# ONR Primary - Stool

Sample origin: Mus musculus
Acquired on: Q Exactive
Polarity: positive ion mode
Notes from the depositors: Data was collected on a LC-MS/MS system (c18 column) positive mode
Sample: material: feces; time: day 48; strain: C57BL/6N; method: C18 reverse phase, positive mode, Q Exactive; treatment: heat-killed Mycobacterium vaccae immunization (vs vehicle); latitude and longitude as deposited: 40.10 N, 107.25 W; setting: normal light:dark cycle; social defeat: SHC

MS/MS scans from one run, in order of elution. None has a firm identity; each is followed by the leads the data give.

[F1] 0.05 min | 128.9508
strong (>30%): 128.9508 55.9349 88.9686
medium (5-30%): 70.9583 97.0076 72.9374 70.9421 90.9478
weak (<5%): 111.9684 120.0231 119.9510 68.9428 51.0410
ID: Reads as inorganic or metal-containing ion.

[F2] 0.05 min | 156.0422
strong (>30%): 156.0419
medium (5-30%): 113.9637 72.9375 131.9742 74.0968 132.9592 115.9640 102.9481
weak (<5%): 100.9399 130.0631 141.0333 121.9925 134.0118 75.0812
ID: Reads as inorganic or metal-containing ion. A better scan would help confirm this.

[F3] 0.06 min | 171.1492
strong (>30%): 171.1493 [C9H19N2O+ precursor] 89.0710 [C3H9N2O+ (C6H10 lost)] 72.0448 [C3H6NO+ (C6H13N lost)] 148.9770 130.9663
medium (5-30%): 83.0856 [C6H11+ (C3H8N2O lost)] 89.9404 76.8988 160.8556 118.0606 92.9707 96.0868 55.0546 [C4H7+]
ID: Tentatively 3-Cyclohexyl-1,1-dimethylurea, CN(C)C(=O)NC1CCCCC1 or a related isomer (C9H18N2O, [M+H]+).
Structure candidates for C9H18N2O [M+H]+, most likely first: 3-Cyclohexyl-1,1-dimethylurea, CN(C)C(=O)NC1CCCCC1 0.46; none of these 0.54

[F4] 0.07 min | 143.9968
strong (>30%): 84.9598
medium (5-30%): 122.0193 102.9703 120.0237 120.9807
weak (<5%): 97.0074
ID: Reads as inorganic or metal-containing ion. A better scan would help confirm this.

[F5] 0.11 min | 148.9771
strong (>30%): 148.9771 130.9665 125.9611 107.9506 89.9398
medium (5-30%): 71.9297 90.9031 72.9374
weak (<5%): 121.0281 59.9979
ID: Reads as inorganic or metal-containing ion.

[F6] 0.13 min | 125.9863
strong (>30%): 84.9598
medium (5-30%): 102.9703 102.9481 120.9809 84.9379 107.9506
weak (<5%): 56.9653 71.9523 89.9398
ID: Reads as inorganic or metal-containing ion.

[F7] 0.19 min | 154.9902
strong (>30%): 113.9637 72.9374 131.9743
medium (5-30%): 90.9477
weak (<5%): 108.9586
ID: Reads as inorganic or metal-containing ion.

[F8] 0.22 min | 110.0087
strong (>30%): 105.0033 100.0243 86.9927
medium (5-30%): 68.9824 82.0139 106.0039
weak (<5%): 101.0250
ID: Probably not a sample metabolite as such: magnesium adduct ion, MgC3H4NO2+.

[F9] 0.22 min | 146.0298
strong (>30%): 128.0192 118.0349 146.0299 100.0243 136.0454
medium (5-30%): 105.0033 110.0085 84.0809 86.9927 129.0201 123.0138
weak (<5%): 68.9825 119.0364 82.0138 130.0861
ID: Probably not a sample metabolite as such: magnesium adduct ion, MgC3H8NO4+.

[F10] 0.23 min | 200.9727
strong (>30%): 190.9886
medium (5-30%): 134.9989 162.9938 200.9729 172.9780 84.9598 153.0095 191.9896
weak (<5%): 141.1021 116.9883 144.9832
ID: Probably not a sample metabolite as such: calcium adduct ion, CaC8H3NO3+.

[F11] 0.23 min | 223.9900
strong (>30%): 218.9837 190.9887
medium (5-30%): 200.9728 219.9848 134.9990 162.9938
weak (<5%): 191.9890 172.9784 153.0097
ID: Reads as metal adduct ion.

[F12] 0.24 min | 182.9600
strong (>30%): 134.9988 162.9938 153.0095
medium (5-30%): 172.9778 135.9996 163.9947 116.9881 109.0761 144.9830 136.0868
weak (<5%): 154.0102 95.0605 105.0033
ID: Probably not a sample metabolite as such: calcium adduct ion, CaC6H2NO2Na+.

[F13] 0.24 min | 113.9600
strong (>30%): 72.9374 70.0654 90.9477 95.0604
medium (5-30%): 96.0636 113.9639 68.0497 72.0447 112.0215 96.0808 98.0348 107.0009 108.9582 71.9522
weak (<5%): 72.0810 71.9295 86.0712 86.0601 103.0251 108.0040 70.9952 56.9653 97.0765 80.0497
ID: Reads as inorganic or metal-containing ion. A better scan would help confirm this.

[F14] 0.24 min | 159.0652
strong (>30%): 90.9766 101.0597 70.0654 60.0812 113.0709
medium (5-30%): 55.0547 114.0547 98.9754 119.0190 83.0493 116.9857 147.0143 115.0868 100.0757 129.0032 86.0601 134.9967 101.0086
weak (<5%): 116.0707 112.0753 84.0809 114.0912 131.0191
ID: By mass alone: 114.0547 C5H8NO2+, 113.0709 C5H9N2O+, 101.0597 C5H9O2+, 86.0601 C4H8NO+, 83.0493 C5H7O+, 55.0547 C4H7+.

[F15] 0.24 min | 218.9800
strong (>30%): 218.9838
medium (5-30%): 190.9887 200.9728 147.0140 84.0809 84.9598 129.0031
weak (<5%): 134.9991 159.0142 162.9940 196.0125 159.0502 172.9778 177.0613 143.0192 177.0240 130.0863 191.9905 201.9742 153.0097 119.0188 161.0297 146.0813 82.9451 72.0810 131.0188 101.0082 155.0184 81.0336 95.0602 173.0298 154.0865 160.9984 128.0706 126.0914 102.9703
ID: Reads as inorganic or metal-containing ion. A better scan would help confirm this.

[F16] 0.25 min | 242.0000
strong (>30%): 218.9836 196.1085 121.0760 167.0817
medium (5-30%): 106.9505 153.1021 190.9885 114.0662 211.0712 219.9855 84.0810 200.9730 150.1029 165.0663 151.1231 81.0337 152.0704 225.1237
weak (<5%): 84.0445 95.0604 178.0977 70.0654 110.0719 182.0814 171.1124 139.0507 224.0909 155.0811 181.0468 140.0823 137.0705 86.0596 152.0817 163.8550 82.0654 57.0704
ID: Reads as inorganic or metal-containing ion. A better scan would help confirm this.
